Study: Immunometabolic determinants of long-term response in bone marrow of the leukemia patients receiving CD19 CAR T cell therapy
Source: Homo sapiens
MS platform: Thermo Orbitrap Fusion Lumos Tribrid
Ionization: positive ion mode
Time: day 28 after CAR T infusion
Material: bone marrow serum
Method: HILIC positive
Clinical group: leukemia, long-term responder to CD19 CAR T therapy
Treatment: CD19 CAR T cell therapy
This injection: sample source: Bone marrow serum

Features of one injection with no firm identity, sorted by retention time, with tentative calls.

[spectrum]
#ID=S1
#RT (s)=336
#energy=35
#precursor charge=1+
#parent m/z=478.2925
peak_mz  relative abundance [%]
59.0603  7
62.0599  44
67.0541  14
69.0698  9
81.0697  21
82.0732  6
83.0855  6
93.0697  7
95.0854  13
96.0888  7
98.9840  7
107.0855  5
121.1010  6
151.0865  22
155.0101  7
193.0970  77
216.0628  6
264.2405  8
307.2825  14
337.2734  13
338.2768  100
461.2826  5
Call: Ion formula C23H45NO7P+; adduct and structure open. This scan alone may not settle the call.

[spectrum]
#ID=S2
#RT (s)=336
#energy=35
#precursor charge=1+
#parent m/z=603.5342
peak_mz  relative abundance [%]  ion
67.0540  68  C5H7+
69.0696  24  C5H9+
71.0853  32  C5H11+
79.0540  17  C6H7+
81.0696  89  C6H9+
83.0852  25  C6H11+
85.1008  18  C6H13+
91.0540  9  C7H7+
93.0695  21  C7H9+
95.0852  90  C7H11+
97.1008  20  C7H13+
107.0853  11  C8H11+
109.1008  42  C8H13+
111.1165  7  C8H15+
121.1008  15  C9H13+
123.1165  18  C9H15+
133.1008  7  C10H13+
135.1164  10  C10H15+
149.1323  8  C11H17+
161.1324  7  C12H17+
263.2366  9  C18H31O+
603.5338  100  C39H71O4+ precursor
Call: Ion C39H71O4+, likely [M+H-H2O]+ of C39H72O5; structure open. Estimated probability 0.79.

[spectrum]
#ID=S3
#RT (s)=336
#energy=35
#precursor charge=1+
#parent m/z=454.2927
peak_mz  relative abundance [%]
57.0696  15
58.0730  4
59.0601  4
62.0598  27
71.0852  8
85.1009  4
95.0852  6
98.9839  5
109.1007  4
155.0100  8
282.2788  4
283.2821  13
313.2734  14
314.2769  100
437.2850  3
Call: Ion formula C21H45NO7P+; adduct and structure open.
